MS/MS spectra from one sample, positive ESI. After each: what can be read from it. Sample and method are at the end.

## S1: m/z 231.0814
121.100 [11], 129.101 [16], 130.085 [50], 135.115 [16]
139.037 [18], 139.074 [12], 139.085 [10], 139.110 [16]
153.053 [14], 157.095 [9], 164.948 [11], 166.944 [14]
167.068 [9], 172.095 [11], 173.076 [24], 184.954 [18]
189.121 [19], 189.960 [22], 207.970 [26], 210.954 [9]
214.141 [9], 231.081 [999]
Small ions: 157.095 C7H13N2O2+, 139.085 C7H11N2O+. Retention time: 100 s.

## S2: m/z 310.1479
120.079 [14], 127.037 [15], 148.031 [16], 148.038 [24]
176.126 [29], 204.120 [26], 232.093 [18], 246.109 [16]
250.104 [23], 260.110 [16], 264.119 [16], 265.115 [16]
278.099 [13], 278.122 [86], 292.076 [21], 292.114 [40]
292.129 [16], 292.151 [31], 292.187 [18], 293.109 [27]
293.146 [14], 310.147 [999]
Precursor loses CH4O to 278.122. Retention time: 104 s.

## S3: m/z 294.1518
124.074 [385] <C7H10NO+>, 126.053 [372] <C6H8NO2+>, 136.074 [365] <C8H10NO+>, 148.035 [570]
152.069 [494] <C8H10NO2+>, 156.100 [410] <C8H14NO2+>, 166.084 [393] <C9H12NO2+>, 168.063 [739]
194.079 [441] <C10H12NO3+>, 216.099 [428], 220.094 [408], 220.130 [460]
226.105 [483] <C11H16NO4+ (CH8O3 lost)>, 234.109 [531], 244.115 [910] <C11H18NO5+ (CH6O2 lost)>, 262.102 [525]
262.125 [999] <C11H20NO6+ (CH4O lost)>, 276.083 [444], 276.120 [948], 276.140 [833] <C12H22NO6+ (H2O lost)>
276.156 [912], 277.115 [723]
Best ion formula, uncertain: C12H24NO7+. Retention time: 109 s.
Chance of each structure for C12H23NO7 [M+H]+: COC1OC(CO)C(O)C(O)C1CC1NCC(O)C1O (0.20); COC1OC(C)C(NC(=O)CC(O)CO)C(O)C1OC (0.07); COC1OC(C)C(NC(=O)C(O)CCO)C(O)C1OC (0.03); not listed (0.70)

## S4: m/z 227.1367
130.085 [999] <C6H12NO2+ (C5H7NO lost)>, 135.054 [68], 138.053 [39], 148.035 [36]
167.080 [55] <C8H11N2O2+ (C3H8O lost)>, 167.116 [33], 195.110 [62] <C10H15N2O2+ (CH4O lost)>, 209.089 [33]
209.125 [45] <C11H17N2O2+ (H2O lost)>, 210.037 [101], 227.136 [733] <C11H19N2O3+ precursor>
Likely formula C11H18N2O3 ([M+H]+, ion C11H19N2O3+). Retention time: 100 s.

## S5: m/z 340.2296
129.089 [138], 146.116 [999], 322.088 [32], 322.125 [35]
Small ions: 146.116 C7H16NO2+, 129.089 C7H13O2+. Tentative formulas, best first: C15H34NO7+ (score 0.36, explains 46%). Retention time: 96 s.

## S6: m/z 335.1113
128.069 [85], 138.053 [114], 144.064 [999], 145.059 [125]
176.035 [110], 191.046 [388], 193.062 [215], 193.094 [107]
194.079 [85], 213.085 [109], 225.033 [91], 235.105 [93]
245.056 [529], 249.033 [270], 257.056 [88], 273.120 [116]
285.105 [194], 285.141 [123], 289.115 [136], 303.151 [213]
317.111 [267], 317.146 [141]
Small ions: 145.059 C5H9N2O3+, 144.064 C6H10NO3+, 138.053 C7H8NO2+, 128.069 C6H10NO2+. Retention time: 105 s.

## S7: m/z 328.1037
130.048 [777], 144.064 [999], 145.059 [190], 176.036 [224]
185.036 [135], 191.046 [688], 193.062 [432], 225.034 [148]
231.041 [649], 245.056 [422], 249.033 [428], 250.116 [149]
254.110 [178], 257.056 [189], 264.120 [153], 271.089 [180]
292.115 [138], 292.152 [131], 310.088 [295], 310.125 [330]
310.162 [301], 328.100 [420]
Small ions: 145.059 C5H9N2O3+, 144.064 C6H10NO3+, 130.048 C5H8NO3+. Retention time: 109 s.

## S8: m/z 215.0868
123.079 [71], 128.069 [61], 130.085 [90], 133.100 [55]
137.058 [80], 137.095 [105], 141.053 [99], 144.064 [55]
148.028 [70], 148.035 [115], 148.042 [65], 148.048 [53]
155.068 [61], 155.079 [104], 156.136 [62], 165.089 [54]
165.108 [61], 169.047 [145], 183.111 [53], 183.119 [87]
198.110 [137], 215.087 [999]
Small ions: 169.047 C8H9O4+, 144.064 C6H10NO3+, 141.053 C7H9O3+. Retention time: 91 s.

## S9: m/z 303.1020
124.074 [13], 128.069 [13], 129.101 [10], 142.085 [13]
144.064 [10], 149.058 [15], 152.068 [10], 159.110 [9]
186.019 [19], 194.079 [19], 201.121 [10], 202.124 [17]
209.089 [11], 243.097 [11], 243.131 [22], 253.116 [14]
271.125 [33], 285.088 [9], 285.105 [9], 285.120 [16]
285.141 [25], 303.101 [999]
Unknown. Retention time: 95 s.

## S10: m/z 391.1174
149.022 [663] <C8H5O3+>, 167.032 [68] <C8H7O4+>, 201.071 [26], 391.117 [999] <C14H24NaO11+ precursor>
Likely formula C14H24O11 ([M+Na]+, ion C14H24NaO11+). This ion alone may not settle the call. Retention time: 92 s.

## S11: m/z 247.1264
144.064 [569] <C6H10NO3+>, 155.080 [140] <C7H11N2O2+ (C3H8O3 lost)>, 158.079 [126] <C7H12NO3+ (C3H7NO2 lost)>, 159.063 [103] <C7H11O4+ (C3H8N2O lost)>
169.095 [119] <C8H13N2O2+ (C2H6O3 lost)>, 176.090 [999] <C7H14NO4+ (C3H5NO lost)>, 183.074 [32], 187.105 [86] <C8H15N2O3+ (C2H4O2 lost)>
198.074 [44] <C9H12NO4+ (CH7NO lost)>, 215.100 [136] <C9H15N2O4+ (CH4O lost)>, 229.115 [419] <C10H17N2O4+ (H2O lost)>, 247.126 [69] <C10H19N2O5+ precursor>
[M+H]+ of C10H18N2O5; a weak lead is dimethyl (2R)-2-[[(2S)-2-aminopropanoyl]amino]pentanedioate, COC(=O)CCC(NC(=O)C(C)N)C(=O)OC or something close to it. Retention time: 101 s.
Chance of each structure for C10H18N2O5 [M+H]+: dimethyl (2R)-2-[[(2S)-2-aminopropanoyl]amino]pentanedioate, COC(=O)CCC(NC(=O)C(C)N)C(=O)OC (0.62); not listed (0.38)

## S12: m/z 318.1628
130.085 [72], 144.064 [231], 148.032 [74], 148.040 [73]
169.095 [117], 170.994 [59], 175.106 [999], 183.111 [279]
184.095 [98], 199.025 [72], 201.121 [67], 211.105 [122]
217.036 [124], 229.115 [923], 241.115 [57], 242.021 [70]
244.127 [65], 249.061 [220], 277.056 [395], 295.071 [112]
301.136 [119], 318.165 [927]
Precursor loses NH3 to 301.136. Small ions: 169.095 C8H13N2O2+, 144.064 C6H10NO3+, 130.085 C6H12NO2+. Retention time: 93 s.

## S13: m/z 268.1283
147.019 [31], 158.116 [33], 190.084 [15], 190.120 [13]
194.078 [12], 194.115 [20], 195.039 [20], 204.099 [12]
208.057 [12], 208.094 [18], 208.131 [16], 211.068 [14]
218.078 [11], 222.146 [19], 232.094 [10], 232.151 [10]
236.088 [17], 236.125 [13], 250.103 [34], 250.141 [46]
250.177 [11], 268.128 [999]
Reads as calcium adduct ion (CaC8H24N2O5+). Retention time: 105 s.

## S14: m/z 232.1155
123.043 [341] <C7H7O2+>, 126.053 [520] <C6H8NO2+>, 128.069 [198] <C6H10NO2+>, 138.054 [234] <C7H8NO2+ (C3H10O3 lost)>
140.069 [999] <C7H10NO2+ (C3H8O3 lost)>, 141.053 [167] <C7H9O3+ (C3H9NO2 lost)>, 142.084 [209] <C7H12NO2+ (C3H6O3 lost)>, 145.084 [948] <C7H13O3+ (C3H5NO2 lost)>
148.034 [241], 154.048 [297] <C7H8NO3+ (C3H10O2 lost)>, 154.085 [274] <C8H12NO2+ (C2H6O3 lost)>, 158.079 [232] <C7H12NO3+ (C3H6O2 lost)>
168.063 [202] <C8H10NO3+ (C2H8O2 lost)>, 172.095 [563] <C8H14NO3+ (C2H4O2 lost)>, 182.079 [270] <C9H12NO3+ (CH6O2 lost)>, 183.063 [655] <C9H11O4+ (CH7NO lost)>
200.089 [283] <C9H14NO4+ (CH4O lost)>, 209.003 [235], 214.105 [386] <C10H16NO4+ (H2O lost)>, 214.120 [174]
214.141 [158], 232.115 [987] <C10H18NO5+ precursor>
Likely formula C10H17NO5 ([M+H]+, ion C10H18NO5+). Retention time: 102 s.

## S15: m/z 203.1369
125.022 [68], 125.058 [72] <C7H9O2+ (C2H10N2O lost)>, 125.095 [377] <C8H13O+ (CH6N2O2 lost)>, 129.053 [65] <C6H9O3+ (C3H10N2 lost)>
129.068 [85], 132.100 [999] <C6H14NO2+ (C3H5NO lost)>, 135.078 [79], 142.085 [61] <C7H12NO2+ (C2H7NO lost)>
143.069 [54] <C7H11O3+ (C2H8N2 lost)>, 149.058 [54], 153.089 [79], 156.955 [59]
157.099 [69], 157.132 [147] <C8H17N2O+ (CH2O2 lost)>, 161.985 [53], 171.074 [64]
175.084 [67], 185.057 [54], 185.079 [69], 185.104 [60]
186.089 [69], 203.137 [335] <C9H19N2O3+ precursor>
Likely formula C9H18N2O3 ([M+H]+, ion C9H19N2O3+). Likely class: Carboxylic acids and derivatives. Retention time: 109 s.
Chance of each structure for C9H18N2O3 [M+H]+: Ala-Leu, CC(C)CC(NC(=O)C(C)N)C(=O)O (0.10); Ala-Ile, CCC(C)C(NC(=O)C(C)N)C(=O)O (0.06); not listed (0.84)

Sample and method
Acquired on: Orbitrap Fusion
Preparation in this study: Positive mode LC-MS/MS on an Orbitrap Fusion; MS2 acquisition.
Method: positive mode, MS2, Orbitrap Fusion
Data set: DOM Interlab-LCMS 2021 - lab20
Repository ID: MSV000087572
